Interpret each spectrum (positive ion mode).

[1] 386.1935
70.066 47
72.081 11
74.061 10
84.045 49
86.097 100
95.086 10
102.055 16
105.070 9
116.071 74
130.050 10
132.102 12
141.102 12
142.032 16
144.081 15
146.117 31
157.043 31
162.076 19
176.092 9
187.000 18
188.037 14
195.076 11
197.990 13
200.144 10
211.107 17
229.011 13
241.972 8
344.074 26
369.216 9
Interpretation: Tentative composition C17H28N3O7+. This scan alone may not settle the call. Confidence 0.55. Observed at 8.8 min.

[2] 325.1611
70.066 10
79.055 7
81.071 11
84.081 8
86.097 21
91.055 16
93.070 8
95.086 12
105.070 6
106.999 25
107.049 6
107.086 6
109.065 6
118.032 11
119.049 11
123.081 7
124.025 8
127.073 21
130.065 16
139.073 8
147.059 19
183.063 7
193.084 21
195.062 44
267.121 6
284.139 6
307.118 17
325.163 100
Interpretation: Small ions: 95.086 C7H11+, 91.055 C7H7+, 86.097 C5H12N+, 81.071 C6H9+, 70.066 C4H8N+. No formula scored well. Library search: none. Observed at 8.8 min.

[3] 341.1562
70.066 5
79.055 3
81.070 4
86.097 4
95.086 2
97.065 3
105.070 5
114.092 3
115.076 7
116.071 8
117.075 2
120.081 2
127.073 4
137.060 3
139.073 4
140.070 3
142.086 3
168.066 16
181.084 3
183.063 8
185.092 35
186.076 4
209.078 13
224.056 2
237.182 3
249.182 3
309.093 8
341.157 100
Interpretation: Small ions: 116.071 C5H10NO2+, 115.076 C6H11O2+, 105.070 C8H9+, 86.097 C5H12N+, 70.066 C4H8N+. No formula scored well. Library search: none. Observed at 8.9 min.

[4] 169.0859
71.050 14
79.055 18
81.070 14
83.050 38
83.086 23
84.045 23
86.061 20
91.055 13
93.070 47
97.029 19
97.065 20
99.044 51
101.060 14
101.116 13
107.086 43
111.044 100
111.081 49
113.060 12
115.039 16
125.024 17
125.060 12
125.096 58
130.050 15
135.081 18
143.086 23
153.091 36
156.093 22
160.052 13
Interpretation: Losses from the precursor: CO2 to 125.096, C3H2O3 to 83.086. Small ions: 125.096 C8H13O+, 111.081 C7H11O+, 111.044 C6H7O2+, 99.044 C5H7O2+, 93.070 C7H9+. No formula scored well. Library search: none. Observed at 8.9 min.

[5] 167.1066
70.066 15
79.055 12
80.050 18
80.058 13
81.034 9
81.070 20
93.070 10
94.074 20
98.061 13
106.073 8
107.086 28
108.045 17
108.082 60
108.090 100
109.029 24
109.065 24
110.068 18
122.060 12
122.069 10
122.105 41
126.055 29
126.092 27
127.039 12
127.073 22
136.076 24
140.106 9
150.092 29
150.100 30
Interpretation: Losses from the precursor: C2H4O2 to 107.086. Small ions: 136.076 C8H10NO+, 126.092 C7H12NO+, 109.065 C7H9O+, 108.082 C7H10N+, 107.086 C8H11+. No formula scored well. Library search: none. Observed at 8.9 min.

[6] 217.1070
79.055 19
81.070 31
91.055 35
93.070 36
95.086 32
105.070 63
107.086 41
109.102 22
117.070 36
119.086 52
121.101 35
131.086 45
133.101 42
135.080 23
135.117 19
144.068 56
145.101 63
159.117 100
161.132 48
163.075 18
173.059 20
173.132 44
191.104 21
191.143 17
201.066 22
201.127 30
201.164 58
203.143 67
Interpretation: Losses from the precursor: 3 H2O to 163.075. Small ions: 109.102 C8H13+, 107.086 C8H11+, 95.086 C7H11+, 93.070 C7H9+, 81.070 C6H9+. No formula scored well. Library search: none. Observed at 9.0 min.

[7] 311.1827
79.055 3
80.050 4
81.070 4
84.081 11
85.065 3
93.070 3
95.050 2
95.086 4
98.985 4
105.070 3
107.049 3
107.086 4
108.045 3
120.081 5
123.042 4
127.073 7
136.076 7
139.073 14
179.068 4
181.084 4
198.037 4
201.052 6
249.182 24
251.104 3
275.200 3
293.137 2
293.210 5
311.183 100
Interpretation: Small ions: 136.076 C8H10NO+, 120.081 C8H10N+, 107.086 C8H11+, 95.086 C7H11+, 84.081 C5H10N+. No formula scored well. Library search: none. Observed at 9.0 min.

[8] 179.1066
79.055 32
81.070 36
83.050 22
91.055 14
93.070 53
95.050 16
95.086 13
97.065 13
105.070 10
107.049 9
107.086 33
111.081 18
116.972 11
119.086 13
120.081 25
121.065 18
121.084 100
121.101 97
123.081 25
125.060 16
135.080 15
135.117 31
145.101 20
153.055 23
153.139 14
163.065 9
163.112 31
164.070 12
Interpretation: Losses from the precursor: CO2 to 135.117, C2H4O2 to 119.086. Small ions: 121.101 C9H13+, 107.086 C8H11+, 93.070 C7H9+, 81.070 C6H9+, 79.055 C6H7+. No formula scored well. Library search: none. Observed at 9.1 min.

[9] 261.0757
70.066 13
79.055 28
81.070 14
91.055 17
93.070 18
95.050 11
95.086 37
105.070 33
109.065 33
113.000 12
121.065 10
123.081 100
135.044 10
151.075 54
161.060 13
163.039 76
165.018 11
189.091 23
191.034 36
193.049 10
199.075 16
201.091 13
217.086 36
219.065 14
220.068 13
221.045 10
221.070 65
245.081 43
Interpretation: Losses from the precursor: C2H2O to 219.065, CO2 to 217.086. Small ions: 123.081 C8H11O+, 109.065 C7H9O+, 105.070 C8H9+, 95.086 C7H11+, 79.055 C6H7+. No formula scored well. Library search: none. Observed at 9.1 min.

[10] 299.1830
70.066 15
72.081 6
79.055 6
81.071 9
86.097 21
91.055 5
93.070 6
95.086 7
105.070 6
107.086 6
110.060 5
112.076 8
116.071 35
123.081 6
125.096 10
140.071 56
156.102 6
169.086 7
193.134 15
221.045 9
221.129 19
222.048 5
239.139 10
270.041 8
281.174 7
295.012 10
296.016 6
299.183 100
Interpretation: Small ions: 112.076 C6H10NO+, 95.086 C7H11+, 86.097 C5H12N+, 81.071 C6H9+, 70.066 C4H8N+. No formula scored well. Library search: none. Observed at 9.1 min.

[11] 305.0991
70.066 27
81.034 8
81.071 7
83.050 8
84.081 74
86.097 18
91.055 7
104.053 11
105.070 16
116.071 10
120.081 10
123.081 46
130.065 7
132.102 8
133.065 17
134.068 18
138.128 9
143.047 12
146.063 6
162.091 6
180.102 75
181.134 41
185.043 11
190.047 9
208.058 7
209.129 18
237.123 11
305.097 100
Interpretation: Losses from the precursor: C6H10O5 to 143.047. Small ions: 123.081 C8H11O+, 105.070 C8H9+, 86.097 C5H12N+, 84.081 C5H10N+, 70.066 C4H8N+. Formula candidates: C12H21N2O3S2+ 0.23. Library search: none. Observed at 9.2 min.

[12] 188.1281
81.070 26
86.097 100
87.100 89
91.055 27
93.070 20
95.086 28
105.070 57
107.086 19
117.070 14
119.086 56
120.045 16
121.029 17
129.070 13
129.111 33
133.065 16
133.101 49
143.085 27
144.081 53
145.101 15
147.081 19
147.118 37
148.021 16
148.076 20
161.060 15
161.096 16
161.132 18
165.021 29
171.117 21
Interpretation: Peaks explained: 105.070 C8H9+, 95.086 C7H11+, 91.055 C7H7+, 86.097 C5H12N+. Likely formula C9H17NO3 ([M+H]+, ion C9H18NO3+). Much of the strong signal is not assigned to this ion. Observed at 9.2 min.

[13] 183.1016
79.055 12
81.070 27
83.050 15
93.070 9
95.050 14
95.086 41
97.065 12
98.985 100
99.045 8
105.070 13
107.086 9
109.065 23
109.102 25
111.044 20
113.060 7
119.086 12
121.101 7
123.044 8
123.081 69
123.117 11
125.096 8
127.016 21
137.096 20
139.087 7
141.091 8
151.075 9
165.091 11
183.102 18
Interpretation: Losses from the precursor: CH2O2 to 137.096, C2H4O2 to 123.081, CH2O2 + H2O to 119.086, C2H2O3 to 109.102. The ion is C10H15O3+. Confidence 0.99. Observed at 9.2 min.

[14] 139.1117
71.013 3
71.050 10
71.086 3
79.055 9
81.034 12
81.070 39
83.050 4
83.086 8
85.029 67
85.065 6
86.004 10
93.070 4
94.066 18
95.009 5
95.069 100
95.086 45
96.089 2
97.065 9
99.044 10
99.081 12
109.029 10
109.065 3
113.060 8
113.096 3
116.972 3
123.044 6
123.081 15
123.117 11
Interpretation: Fragment formulas: 95.086 C7H11+, 81.070 C6H9+. The ion is C9H15O+. Much of the strong signal is not assigned to this ion. Observed at 9.3 min.

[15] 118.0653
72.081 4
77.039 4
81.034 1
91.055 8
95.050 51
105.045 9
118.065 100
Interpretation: Losses from the precursor: HCN to 91.055. Tentative composition C8H8N+. The call may need more than this one scan. Observed at 9.4 min.

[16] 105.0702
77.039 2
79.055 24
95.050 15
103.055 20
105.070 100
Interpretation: Main product ions: 79.055 C6H7+, 77.039 C6H5+. The ion is C8H9+. Observed at 9.4 min.

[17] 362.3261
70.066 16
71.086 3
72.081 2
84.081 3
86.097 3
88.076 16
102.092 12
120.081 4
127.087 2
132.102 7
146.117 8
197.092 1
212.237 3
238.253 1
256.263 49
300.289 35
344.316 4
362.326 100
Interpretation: Fragment formulas: 300.289 C18H38NO2+, 256.263 C16H34NO+, 146.117 C7H16NO2+, 102.092 C5H12NO+, 88.076 C4H10NO+, 70.066 C4H8N+. [M+H]+ of C20H43NO4; a weak lead is CCCCCCCCCCCCN(CCOCCO)CCOCCO or something close to it. Class: Organonitrogen compounds. Confidence 0.55. Observed at 9.4 min.
Chance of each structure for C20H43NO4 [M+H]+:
  CCCCCCCCCCCCN(CCOCCO)CCOCCO (0.55)
  something else (0.45)

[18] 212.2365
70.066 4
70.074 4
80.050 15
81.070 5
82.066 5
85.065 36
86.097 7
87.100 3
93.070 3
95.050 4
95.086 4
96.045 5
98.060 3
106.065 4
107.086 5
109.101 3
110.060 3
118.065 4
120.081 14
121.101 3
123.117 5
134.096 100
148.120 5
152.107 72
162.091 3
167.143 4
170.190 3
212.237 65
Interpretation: Small ions: 86.097 C5H12N+. No formula scored well. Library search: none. Observed at 9.4 min.

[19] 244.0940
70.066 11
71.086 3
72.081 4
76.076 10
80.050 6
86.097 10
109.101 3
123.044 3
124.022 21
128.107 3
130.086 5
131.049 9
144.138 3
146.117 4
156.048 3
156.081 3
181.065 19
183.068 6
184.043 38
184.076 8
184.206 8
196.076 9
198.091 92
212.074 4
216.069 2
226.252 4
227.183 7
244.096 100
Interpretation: Small ions: 130.086 C6H12NO2+, 86.097 C5H12N+, 80.050 C5H6N+, 76.076 C3H10NO+, 70.066 C4H8N+. No formula scored well. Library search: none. Observed at 9.4 min.

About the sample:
Organisms in the study include: Fungi, Bacteria, Eukaryota
Study design: Ocean sediments from the Arctic and the Gulf of Maine were profiled by untargeted metabolomics. The runs are single environmental samples with no treatment groups.
Preparation in this study: Sediment extracts analysed by UHPLC coupled to Q Exactive Orbitrap mass spectrometer.
Method: UHPLC Q Exactive Orbitrap
Material: ocean sediment
Data set: Ocean Sediments
Tags: Ocean sediments, marine metabolites
